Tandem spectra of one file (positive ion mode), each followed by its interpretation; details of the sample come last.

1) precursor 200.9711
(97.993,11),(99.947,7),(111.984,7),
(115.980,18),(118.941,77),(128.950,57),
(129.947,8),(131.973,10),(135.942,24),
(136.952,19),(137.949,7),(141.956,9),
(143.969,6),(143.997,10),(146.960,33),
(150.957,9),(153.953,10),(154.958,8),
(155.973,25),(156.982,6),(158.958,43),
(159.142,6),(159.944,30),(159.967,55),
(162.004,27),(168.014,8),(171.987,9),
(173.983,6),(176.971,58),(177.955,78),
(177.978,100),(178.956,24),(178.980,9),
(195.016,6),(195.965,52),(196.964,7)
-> Best ion formula, uncertain: C9H3ClNaO2+. A better scan would help confirm this. Some main peaks are unassigned, so the spectrum may be mixed. tR 14.9 min.

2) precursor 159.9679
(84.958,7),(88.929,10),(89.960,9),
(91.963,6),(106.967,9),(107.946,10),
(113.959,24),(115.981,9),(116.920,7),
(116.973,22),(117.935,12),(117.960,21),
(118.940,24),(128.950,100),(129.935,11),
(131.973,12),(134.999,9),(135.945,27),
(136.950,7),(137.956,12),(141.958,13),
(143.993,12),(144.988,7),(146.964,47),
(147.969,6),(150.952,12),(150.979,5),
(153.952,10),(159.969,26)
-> Likely inorganic or metal-containing ion. A better scan would help confirm this. Estimated probability 0.76. tR 14.8 min.

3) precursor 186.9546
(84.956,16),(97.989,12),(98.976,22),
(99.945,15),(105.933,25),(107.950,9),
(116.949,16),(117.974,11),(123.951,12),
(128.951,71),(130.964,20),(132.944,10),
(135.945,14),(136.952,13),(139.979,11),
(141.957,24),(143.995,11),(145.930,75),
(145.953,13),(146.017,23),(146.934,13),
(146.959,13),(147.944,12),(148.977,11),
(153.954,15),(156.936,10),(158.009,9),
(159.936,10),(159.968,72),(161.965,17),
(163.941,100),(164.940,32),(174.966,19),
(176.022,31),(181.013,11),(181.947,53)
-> Likely inorganic or metal-containing ion. A better scan would help confirm this. Estimated probability 0.75. tR 14.9 min.

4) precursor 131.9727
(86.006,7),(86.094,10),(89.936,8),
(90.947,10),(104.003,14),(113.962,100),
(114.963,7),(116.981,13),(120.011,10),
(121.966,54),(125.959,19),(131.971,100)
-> Likely inorganic or metal-containing ion. Estimated probability 0.80. tR 14.9 min.

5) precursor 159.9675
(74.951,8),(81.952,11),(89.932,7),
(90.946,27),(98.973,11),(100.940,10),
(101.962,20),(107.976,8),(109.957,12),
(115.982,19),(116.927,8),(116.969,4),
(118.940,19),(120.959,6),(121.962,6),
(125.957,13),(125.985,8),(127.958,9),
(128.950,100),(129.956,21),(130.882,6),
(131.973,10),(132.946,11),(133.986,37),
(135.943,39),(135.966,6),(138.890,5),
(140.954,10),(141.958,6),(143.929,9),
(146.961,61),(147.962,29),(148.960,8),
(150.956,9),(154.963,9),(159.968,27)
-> Likely inorganic or metal-containing ion. A better scan would help confirm this. Estimated probability 0.75. tR 14.9 min.

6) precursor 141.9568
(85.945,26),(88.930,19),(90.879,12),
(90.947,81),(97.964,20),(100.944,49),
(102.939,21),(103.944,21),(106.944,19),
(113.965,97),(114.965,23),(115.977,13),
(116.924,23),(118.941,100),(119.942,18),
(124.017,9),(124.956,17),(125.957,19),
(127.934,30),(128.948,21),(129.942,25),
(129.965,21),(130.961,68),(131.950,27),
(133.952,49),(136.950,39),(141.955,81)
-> Likely inorganic or metal-containing ion. A better scan would help confirm this. Estimated probability 0.78. tR 14.8 min.

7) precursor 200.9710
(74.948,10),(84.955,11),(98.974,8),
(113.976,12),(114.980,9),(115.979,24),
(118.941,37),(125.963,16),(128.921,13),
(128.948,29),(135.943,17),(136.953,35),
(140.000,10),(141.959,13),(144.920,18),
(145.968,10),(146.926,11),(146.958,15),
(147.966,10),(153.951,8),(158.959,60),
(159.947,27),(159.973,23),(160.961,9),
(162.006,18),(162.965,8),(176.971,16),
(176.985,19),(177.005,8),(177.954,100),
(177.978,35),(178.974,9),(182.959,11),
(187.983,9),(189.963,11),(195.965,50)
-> Likely inorganic or metal-containing ion. Estimated probability 0.80. tR 14.8 min.

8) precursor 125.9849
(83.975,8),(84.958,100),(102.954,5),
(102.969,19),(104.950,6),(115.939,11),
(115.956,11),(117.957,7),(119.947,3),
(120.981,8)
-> Probably not a sample metabolite as such: calcium adduct ion, CaC3H4NO2+. A better scan would help confirm this. Estimated probability 0.67. tR 14.8 min.

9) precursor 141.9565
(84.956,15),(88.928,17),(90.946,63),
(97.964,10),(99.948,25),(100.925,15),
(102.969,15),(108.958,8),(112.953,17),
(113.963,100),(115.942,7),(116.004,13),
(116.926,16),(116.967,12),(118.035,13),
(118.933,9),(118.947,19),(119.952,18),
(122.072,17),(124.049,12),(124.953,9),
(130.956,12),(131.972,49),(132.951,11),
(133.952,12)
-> Likely inorganic or metal-containing ion. A better scan would help confirm this. Estimated probability 0.78. tR 14.8 min.

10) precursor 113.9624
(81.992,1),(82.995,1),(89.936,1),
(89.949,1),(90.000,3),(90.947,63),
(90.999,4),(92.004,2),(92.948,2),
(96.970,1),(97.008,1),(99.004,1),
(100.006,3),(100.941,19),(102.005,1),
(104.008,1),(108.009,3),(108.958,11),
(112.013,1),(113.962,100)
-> Probably not a sample metabolite as such: iron adduct ion, FeC2H4NO+. A better scan would help confirm this. Estimated probability 0.89. tR 14.8 min.

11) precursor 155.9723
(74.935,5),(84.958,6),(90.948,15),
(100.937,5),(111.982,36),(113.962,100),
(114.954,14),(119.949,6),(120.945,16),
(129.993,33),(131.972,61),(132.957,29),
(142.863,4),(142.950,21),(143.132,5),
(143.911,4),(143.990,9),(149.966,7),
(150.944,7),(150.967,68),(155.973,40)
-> Likely inorganic or metal-containing ion. Estimated probability 0.80. tR 14.9 min.

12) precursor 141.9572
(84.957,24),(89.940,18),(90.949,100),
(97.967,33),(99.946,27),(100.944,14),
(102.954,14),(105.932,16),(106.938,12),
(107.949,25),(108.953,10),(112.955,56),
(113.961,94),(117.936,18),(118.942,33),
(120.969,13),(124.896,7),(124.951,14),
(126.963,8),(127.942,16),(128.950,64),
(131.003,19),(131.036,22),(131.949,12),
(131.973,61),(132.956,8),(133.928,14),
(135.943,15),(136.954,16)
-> Likely inorganic or metal-containing ion. Estimated probability 0.80. tR 14.8 min.

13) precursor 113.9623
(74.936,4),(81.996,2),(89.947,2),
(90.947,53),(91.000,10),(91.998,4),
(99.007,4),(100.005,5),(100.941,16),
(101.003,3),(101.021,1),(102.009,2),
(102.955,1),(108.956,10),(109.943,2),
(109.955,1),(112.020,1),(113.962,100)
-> Probably not a sample metabolite as such: iron adduct ion, FeC2H4NO+. A better scan would help confirm this. Estimated probability 0.87. tR 14.8 min.

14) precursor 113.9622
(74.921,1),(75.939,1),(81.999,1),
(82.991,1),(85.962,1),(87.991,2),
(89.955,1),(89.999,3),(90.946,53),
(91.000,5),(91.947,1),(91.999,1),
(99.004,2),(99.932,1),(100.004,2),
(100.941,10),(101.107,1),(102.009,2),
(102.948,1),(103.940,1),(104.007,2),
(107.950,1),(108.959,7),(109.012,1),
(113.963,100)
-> Probably not a sample metabolite as such: iron adduct ion, FeC2H4NO+. A better scan would help confirm this. Estimated probability 0.90. tR 14.7 min.

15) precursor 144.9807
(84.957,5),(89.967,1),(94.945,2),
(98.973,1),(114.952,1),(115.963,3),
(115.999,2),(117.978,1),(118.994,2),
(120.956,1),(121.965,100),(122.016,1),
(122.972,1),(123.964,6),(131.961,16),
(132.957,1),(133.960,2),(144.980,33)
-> Likely inorganic or metal-containing ion. Estimated probability 0.80. tR 14.7 min.

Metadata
Organism or sample type: Citrus sinensis
Instrument: maXis 4G
Study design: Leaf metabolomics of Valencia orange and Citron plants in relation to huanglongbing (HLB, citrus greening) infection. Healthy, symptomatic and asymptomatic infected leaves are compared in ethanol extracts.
Material: leaf
Extract: ethanol
Strain: Valencia orange
Dataset: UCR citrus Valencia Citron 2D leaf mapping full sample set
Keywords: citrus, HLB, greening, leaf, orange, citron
